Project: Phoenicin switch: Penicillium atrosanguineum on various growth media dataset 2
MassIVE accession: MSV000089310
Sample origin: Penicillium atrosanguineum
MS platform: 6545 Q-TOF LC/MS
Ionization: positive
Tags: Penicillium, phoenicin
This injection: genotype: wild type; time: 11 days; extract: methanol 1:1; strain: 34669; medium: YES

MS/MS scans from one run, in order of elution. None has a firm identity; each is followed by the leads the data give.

{"id": "F1", "precursor_mz": 127.0750, "rt_seconds": 72, "charge": "1+", "ms2": [[41.037,230,"C3H5+ (C4H6O2 lost)"],[41.992,70],[43.017,172,"C2H3O+ (C5H8O lost)"],[55.053,51,"C4H7+ (C3H4O2 lost)"],[55.935,69],[56.964,559],[67.018,63,"C4H3O+ (C3H8O lost)"],[67.032,16],[71.048,48,"C4H7O+ (C3H4O lost)"],[79.053,60,"C6H7+ (CH4O2 lost)"],[80.991,37],[81.034,38],[81.069,571,"C6H9+ (CH2O2 lost)"],[83.013,64,"C4H3O2+ (C3H8 lost)"],[84.958,48],[85.028,132,"C4H5O2+ (C3H6 lost)"],[85.064,999,"C5H9O+ (C2H2O lost)"],[96.960,182],[97.012,174],[97.990,220],[109.030,112],[109.063,249,"C7H9O+ (H2O lost)"],[112.971,136],[124.988,84],[127.076,107,"precursor"]]}
Call: Ion C7H11O2+, likely [M+H]+ of C7H10O2; structure open. Estimated probability 0.89.

{"id": "F2", "precursor_mz": 127.0750, "rt_seconds": 72, "charge": "1+", "ms2": [[40.970,477],[41.037,391,"C3H5+ (C4H6O2 lost)"],[42.033,391],[43.017,758,"C2H3O+ (C5H8O lost)"],[43.054,624,"C3H7+ (C4H4O2 lost)"],[53.038,540,"C4H5+ (C3H6O2 lost)"],[54.041,346],[55.935,207],[56.965,999],[57.934,84],[58.960,236],[65.038,130,"C5H5+ (C2H6O2 lost)"],[67.054,764,"C5H7+ (C2H4O2 lost)"],[79.053,392,"C6H7+ (CH4O2 lost)"],[81.069,524,"C6H9+ (CH2O2 lost)"],[82.014,135],[85.065,312,"C5H9O+ (C2H2O lost)"],[85.938,35],[85.962,438],[95.005,76],[96.994,159],[98.961,181],[99.043,208,"C5H7O2+ (C2H4 lost)"],[109.065,645,"C7H9O+ (H2O lost)"],[124.992,146]]}
Call: Ion C7H11O2+, likely [M+H]+ of C7H10O2; structure open. Estimated probability 0.82.

{"id": "F3", "precursor_mz": 580.1199, "rt_seconds": 73, "charge": "1+", "ms2": [[130.047,11],[145.059,10],[238.081,11],[302.065,100],[330.042,999],[331.040,25],[332.060,13],[348.053,50],[358.037,54],[387.064,50],[405.070,11],[415.057,18],[433.069,203],[505.091,199,"C22H21N2O10S+ (C2H5NO2 lost)"],[580.122,89,"precursor"]]}
Call: Ion C24H26N3O12S+, likely [M+H]+ of C24H25N3O12S; structure open. A better scan would help confirm this. Estimated probability 0.91.

{"id": "F4", "precursor_mz": 250.1060, "rt_seconds": 73, "charge": "1+", "ms2": [[42.032,17],[43.017,81,"C2H3O+"],[71.047,80],[86.058,61,"C4H8NO+"],[95.048,245,"C6H7O+"],[99.043,252,"C5H7O2+"],[107.048,999,"C7H7O+"],[108.054,22],[112.989,38],[119.048,90,"C8H7O+"],[123.045,32],[126.053,49,"C6H8NO2+"],[149.082,19],[150.089,33],[151.039,29],[159.079,20],[161.080,41,"C7H13O4+ (C6H3N lost)"],[162.090,76,"C10H12NO+ (C3H4O3 lost)"],[163.073,32],[166.003,26],[174.056,47,"C10H8NO2+ (C3H8O2 lost)"],[175.075,61,"C11H11O2+ (C2H5NO2 lost)"],[176.105,113,"C11H14NO+ (C2H2O3 lost)"],[180.011,21],[180.100,52,"C10H14NO2+ (C3H2O2 lost)"],[191.016,35],[191.118,29],[204.101,42,"C12H14NO2+ (CH2O2 lost)"]]}
Call: Tentative composition C13H16NO4+. A better scan would help confirm this. Estimated probability 0.82.

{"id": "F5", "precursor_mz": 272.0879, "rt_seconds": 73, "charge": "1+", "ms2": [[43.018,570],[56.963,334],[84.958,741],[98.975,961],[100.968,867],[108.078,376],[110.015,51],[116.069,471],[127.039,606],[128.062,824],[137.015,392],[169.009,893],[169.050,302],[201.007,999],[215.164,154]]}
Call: Tentative composition C13H15NNaO4+. Another ion of the same compound would help confirm this. Much of the strong signal is not assigned to this ion.

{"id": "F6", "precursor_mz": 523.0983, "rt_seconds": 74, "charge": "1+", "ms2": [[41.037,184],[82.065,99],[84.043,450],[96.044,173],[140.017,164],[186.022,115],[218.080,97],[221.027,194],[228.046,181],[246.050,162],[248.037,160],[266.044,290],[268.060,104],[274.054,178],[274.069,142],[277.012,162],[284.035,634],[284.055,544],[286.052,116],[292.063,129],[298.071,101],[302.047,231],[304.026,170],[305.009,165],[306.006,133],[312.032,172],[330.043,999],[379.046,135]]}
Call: By mass alone: 41.037 C3H5+.

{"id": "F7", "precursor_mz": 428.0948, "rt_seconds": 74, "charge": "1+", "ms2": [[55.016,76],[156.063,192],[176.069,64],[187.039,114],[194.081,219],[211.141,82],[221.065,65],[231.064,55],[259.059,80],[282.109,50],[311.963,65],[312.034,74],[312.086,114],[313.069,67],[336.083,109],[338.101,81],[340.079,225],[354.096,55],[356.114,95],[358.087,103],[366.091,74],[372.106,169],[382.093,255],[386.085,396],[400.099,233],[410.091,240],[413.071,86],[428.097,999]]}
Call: Losses from the precursor: CO to 400.099, C2H2O to 386.085, C2H2O3 to 354.096. By mass alone: 55.016 C3H3O+. Candidate ion formulas, none certain: C21H18NO9+, score 0.36.

{"id": "F8", "precursor_mz": 155.0699, "rt_seconds": 75, "charge": "1+", "ms2": [[40.970,47],[41.037,999,"C3H5+"],[43.017,390,"C2H3O+"],[43.054,96,"C3H7+"],[43.067,47],[45.033,159,"C2H5O+"],[52.929,15],[53.037,570,"C4H5+"],[54.046,52],[55.018,40],[55.052,173],[55.933,63],[56.942,56],[63.022,52,"C5H3+ (C3H8O3 lost)"],[65.038,87,"C5H5+ (C3H6O3 lost)"],[67.055,101,"C5H7+ (C3H4O3 lost)"],[68.049,87],[68.996,34],[69.949,51],[72.936,212],[77.038,378,"C6H5+ (C2H6O3 lost)"],[77.086,20],[79.054,486,"C6H7+ (C2H4O3 lost)"],[80.966,20],[81.069,135,"C6H9+ (C2H2O3 lost)"],[94.955,53],[111.043,44,"C6H7O2+ (C2H4O lost)"]]}
Call: Ion C8H11O3+, likely [M+H]+ of C8H10O3; structure open. Estimated probability 0.87.

{"id": "F9", "precursor_mz": 127.0750, "rt_seconds": 75, "charge": "1+", "ms2": [[41.038,131,"C3H5+ (C4H6O2 lost)"],[43.017,334,"C2H3O+ (C5H8O lost)"],[53.038,282,"C4H5+ (C3H6O2 lost)"],[55.052,95,"C4H7+ (C3H4O2 lost)"],[55.934,140],[56.964,999],[57.034,14],[64.005,17],[66.045,38],[67.053,427,"C5H7+ (C2H4O2 lost)"],[69.033,13],[72.938,47],[77.037,63,"C6H5+ (CH6O2 lost)"],[79.053,602,"C6H7+ (CH4O2 lost)"],[81.001,121],[81.069,816,"C6H9+ (CH2O2 lost)"],[81.961,42],[85.064,348,"C5H9O+ (C2H2O lost)"],[97.027,32]]}
Call: Ion C7H11O2+, likely [M+H]+ of C7H10O2; structure open. Estimated probability 0.78.

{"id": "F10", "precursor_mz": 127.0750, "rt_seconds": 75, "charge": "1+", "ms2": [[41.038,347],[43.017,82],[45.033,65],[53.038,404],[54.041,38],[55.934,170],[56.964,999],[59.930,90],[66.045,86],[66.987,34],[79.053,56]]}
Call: The ion is C7H11O2+. Much of the strong signal is not assigned to this ion.

{"id": "F11", "precursor_mz": 580.1199, "rt_seconds": 76, "charge": "1+", "ms2": [[85.117,14],[219.029,27],[238.084,30],[244.091,20],[284.033,16],[302.047,27],[302.065,13],[320.063,14],[330.042,999],[330.931,13],[331.050,23],[332.059,17],[347.957,20],[348.051,135],[358.035,24],[375.145,12],[387.066,70],[415.060,27],[433.069,172],[446.088,15],[451.073,47],[460.058,39],[472.140,17],[505.091,201,"C22H21N2O10S+ (C2H5NO2 lost)"],[505.246,12],[516.102,36],[563.109,30],[580.119,106,"precursor"]]}
Call: Ion C24H26N3O12S+, likely [M+H]+ of C24H25N3O12S; structure open. A better scan would help confirm this. Estimated probability 0.91.

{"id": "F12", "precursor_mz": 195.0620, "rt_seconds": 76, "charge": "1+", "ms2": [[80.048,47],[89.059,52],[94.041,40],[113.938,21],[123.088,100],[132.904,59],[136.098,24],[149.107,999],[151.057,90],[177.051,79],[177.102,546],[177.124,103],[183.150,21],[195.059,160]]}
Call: Tentative composition C8H12NaO4+. Another ion of the same compound would help confirm this.

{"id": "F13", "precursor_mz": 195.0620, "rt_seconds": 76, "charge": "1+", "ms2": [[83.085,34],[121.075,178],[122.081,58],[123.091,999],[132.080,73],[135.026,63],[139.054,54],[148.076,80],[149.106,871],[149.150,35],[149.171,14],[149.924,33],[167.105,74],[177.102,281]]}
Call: Tentative composition C8H12NaO4+. Another ion of the same compound would help confirm this. Much of the strong signal is not assigned to this ion.

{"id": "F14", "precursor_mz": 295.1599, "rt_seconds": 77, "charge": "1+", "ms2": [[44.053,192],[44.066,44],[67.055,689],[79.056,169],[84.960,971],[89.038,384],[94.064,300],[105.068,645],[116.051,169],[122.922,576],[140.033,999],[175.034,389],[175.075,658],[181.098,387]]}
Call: By mass alone: 79.056 C6H7+, 67.055 C5H7+.

{"id": "F15", "precursor_mz": 155.0699, "rt_seconds": 77, "charge": "1+", "ms2": [[41.038,999,"C3H5+"],[43.018,556,"C2H3O+"],[44.991,104],[45.033,553,"C2H5O+"],[53.038,348,"C4H5+"],[55.019,50,"C3H3O+"],[55.055,93,"C4H7+"],[55.935,52],[56.963,75],[62.982,280],[66.046,164],[66.058,56],[67.054,223,"C5H7+ (C3H4O3 lost)"],[67.932,172],[71.049,66,"C4H7O+ (C4H4O2 lost)"],[72.937,502],[77.038,196,"C6H5+ (C2H6O3 lost)"],[79.053,248,"C6H7+ (C2H4O3 lost)"]]}
Call: Tentative composition C8H11O3+. Estimated probability 0.75.

{"id": "F16", "precursor_mz": 127.0750, "rt_seconds": 77, "charge": "1+", "ms2": [[41.038,95,"C3H5+ (C4H6O2 lost)"],[43.054,49,"C3H7+ (C4H4O2 lost)"],[55.016,82,"C3H3O+ (C4H8O lost)"],[55.055,150,"C4H7+ (C3H4O2 lost)"],[55.932,196],[56.965,437],[67.052,89],[69.071,29],[70.980,17],[71.046,58],[79.054,420,"C6H7+ (CH4O2 lost)"],[81.069,999,"C6H9+ (CH2O2 lost)"],[82.013,76],[82.980,151],[84.959,113],[85.064,474,"C5H9O+ (C2H2O lost)"],[85.961,37],[92.945,35],[96.959,137],[98.960,74],[99.050,13],[109.027,169],[109.064,477,"C7H9O+ (H2O lost)"],[111.068,131],[127.074,364,"precursor"]]}
Call: The ion is C7H11O2+. A better scan would help confirm this. Estimated probability 0.96.

{"id": "F17", "precursor_mz": 127.0750, "rt_seconds": 78, "charge": "1+", "ms2": [[40.969,150],[41.038,149,"C3H5+ (C4H6O2 lost)"],[43.017,652,"C2H3O+ (C5H8O lost)"],[45.033,139,"C2H5O+ (C5H6O lost)"],[53.038,224,"C4H5+ (C3H6O2 lost)"],[54.947,39],[55.002,142],[55.934,267],[56.965,429],[57.034,34],[65.038,235,"C5H5+ (C2H6O2 lost)"],[65.967,85],[66.045,279],[67.052,181],[67.935,63],[69.033,256,"C4H5O+ (C3H6O lost)"],[71.049,112,"C4H7O+ (C3H4O lost)"],[77.038,69,"C6H5+ (CH6O2 lost)"],[79.053,791,"C6H7+ (CH4O2 lost)"],[80.024,137],[80.998,86],[81.069,999,"C6H9+ (CH2O2 lost)"],[82.074,64],[85.063,334,"C5H9O+ (C2H2O lost)"],[109.063,64,"C7H9O+ (H2O lost)"]]}
Call: Ion C7H11O2+, likely [M+H]+ of C7H10O2; structure open. Estimated probability 0.76.

{"id": "F18", "precursor_mz": 127.0750, "rt_seconds": 78, "charge": "1+", "ms2": [[41.039,245,"C3H5+ (C4H6O2 lost)"],[43.017,221,"C2H3O+ (C5H8O lost)"],[53.037,689,"C4H5+ (C3H6O2 lost)"],[55.933,236],[56.964,999],[57.936,58],[64.967,188],[65.041,63],[67.055,143,"C5H7+ (C2H4O2 lost)"],[77.039,172,"C6H5+ (CH6O2 lost)"]]}
Call: The ion is C7H11O2+. Estimated probability 0.99.
Possible structures for C7H10O2 [M+H]+ (probability): C=CC1(C)CCC(=O)O1: 0.09; CCC=C1CCC(=O)O1 (in silico): 0.03; none of these: 0.88

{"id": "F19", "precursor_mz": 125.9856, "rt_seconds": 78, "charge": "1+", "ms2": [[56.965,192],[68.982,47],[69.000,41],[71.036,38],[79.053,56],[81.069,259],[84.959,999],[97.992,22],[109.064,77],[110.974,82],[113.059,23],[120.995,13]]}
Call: Reads as inorganic or metal-containing ion. A better scan would help confirm this. Estimated probability 0.64.
